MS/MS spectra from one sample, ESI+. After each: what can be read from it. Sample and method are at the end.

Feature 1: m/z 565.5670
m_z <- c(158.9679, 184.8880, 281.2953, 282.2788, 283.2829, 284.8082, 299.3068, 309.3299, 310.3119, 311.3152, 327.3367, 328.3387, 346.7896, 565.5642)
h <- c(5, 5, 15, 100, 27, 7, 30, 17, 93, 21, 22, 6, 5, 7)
Best ion formula, uncertain: C36H73N2O2+. The call may need more than this one scan. RT 10.2 min.
Ranked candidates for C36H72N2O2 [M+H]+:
  N-[2-(hexadecanoylamino)ethyl]octadecanamide, CCCCCCCCCCCCCCCCCC(=O)NCCNC(=O)CCCCCCCCCCCCCCC, p=0.11
  CCCCCCCCCCCCCCCC(=O)NCCN(CC)C(=O)CCCCCCCCCCCCCCC (in silico), p=0.05
  none of these, p=0.84
Peak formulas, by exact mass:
  m/z 281.2953 C18H37N2+
  m/z 282.2788 C18H36NO+
  m/z 299.3068 C18H39N2O+
  m/z 310.3119 C20H40NO+
  m/z 327.3367 C20H43N2O+
  m/z 565.5642 C36H73N2O2+ (precursor)

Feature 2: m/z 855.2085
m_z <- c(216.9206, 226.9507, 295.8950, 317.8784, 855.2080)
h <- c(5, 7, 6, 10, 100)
Likely siloxane background ion. This scan alone may not settle the call. RT 10.9 min.

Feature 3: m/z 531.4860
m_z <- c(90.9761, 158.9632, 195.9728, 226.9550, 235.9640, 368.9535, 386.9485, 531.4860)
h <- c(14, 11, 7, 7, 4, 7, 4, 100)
Composition C32H64N2NaO2+; not identified further. This ion alone may not settle the call. RT 11.1 min.

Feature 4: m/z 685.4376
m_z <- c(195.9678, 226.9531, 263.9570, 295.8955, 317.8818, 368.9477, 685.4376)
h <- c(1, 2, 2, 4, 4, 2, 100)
Best ion formula, uncertain: C42H63NaO4P+. This ion alone may not settle the call. RT 11.7 min.

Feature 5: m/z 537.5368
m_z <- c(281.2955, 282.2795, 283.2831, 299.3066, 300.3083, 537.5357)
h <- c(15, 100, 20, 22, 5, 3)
[M+H]+ of C34H68N2O2; a weak lead is N-[2-(hexadecanoylamino)ethyl]hexadecanamide, CCCCCCCCCCCCCCCC(=O)NCCNC(=O)CCCCCCCCCCCCCCC or something close to it. RT 12.0 min.
Ranked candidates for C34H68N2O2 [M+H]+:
  N-[2-(hexadecanoylamino)ethyl]hexadecanamide, CCCCCCCCCCCCCCCC(=O)NCCNC(=O)CCCCCCCCCCCCCCC, p=0.68
  none of these, p=0.32
Peak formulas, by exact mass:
  m/z 281.2955 C18H37N2+
  m/z 282.2795 C18H36NO+
  m/z 299.3066 C18H39N2O+
  m/z 537.5357 C34H69N2O2+ (precursor)

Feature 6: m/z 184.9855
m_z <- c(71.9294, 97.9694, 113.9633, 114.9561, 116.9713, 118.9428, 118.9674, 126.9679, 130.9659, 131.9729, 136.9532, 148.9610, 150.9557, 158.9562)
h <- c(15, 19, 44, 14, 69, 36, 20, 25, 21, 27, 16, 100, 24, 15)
Likely inorganic or metal-containing ion. RT 13.3 min.

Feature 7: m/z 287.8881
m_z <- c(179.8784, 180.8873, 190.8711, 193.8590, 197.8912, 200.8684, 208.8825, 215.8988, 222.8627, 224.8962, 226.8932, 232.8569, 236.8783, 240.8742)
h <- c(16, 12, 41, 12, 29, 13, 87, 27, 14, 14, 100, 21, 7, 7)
Likely inorganic or metal-containing ion. RT 13.3 min.

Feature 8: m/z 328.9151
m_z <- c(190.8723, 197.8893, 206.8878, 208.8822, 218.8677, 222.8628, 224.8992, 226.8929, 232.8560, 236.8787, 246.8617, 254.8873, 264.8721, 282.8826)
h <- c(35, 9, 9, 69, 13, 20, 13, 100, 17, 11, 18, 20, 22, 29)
Likely inorganic or metal-containing ion. RT 13.3 min.

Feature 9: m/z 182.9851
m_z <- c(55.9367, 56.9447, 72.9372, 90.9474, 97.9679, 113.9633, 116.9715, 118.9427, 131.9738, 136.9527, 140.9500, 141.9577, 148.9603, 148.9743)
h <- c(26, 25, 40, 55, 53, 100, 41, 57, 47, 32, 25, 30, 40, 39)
Likely inorganic or metal-containing ion. RT 13.3 min.

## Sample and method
Acquired on: maXis
Sample: run type: blank; method: C18 reverse phase UHPLC, maXis Impact HD, ESI positive
Project: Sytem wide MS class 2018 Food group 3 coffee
